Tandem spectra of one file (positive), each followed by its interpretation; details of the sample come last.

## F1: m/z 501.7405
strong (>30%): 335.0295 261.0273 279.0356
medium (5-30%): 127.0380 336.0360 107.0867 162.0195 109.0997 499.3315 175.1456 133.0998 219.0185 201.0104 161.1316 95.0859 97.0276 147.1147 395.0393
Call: Small ions: 161.1316 C12H17+, 95.0859 C7H11+. Elutes at 346 s.

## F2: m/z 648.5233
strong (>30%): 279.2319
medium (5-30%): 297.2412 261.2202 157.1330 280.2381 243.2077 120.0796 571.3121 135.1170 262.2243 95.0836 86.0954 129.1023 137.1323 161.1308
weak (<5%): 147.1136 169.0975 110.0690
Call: Small ions: 137.1323 C10H17+, 135.1170 C10H15+, 129.1023 C6H13N2O+, 120.0796 C8H10N+, 86.0954 C5H12N+. Elutes at 360 s.

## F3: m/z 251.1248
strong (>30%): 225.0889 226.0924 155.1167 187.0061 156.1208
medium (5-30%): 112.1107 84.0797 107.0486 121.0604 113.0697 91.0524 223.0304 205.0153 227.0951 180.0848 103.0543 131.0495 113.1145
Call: Small ions: 112.1107 C7H14N+, 84.0797 C5H10N+. Commonly read as 84.0797 (lysine or pipecolate immonium), though other structures fit. Elutes at 167 s.

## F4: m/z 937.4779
strong (>30%): 937.4785 [precursor]
medium (5-30%): 331.0623 629.4067 [C30H61O13+]
weak (<5%): 630.4026 332.0708 439.3544 313.0565 421.3549 141.0174 [C6H5O4+]
Call: Ion formula probably C46H74NaO18+. Elutes at 257 s.

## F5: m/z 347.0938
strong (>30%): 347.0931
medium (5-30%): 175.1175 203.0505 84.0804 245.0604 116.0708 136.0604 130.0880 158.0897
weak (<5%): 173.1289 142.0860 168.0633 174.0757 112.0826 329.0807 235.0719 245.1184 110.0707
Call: Losses from the precursor: H2O to 329.0807. Small ions: 116.0708 C5H10NO2+, 84.0804 C5H10N+. Commonly read as 84.0804 (lysine or pipecolate immonium), though other structures fit. Elutes at 16 s.

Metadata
Source: Mus musculus
Instrument: maXis
Study design: Fecal metabolomics of mice in a study of how CRTAM modulation affects the balance between gut microbiota and the mucosal immune system, at baseline and during enteric Salmonella infection. Fecal samples were collected from individual mice at several days around infection, alongside extraction blanks.
Treatment: Salmonella infection
Extract: 50% methanol
Time: day 15
Method: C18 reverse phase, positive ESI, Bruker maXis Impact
Sex: male
Material: feces
Health: healthy
Data set: SEED - Mouse Fecal Samples
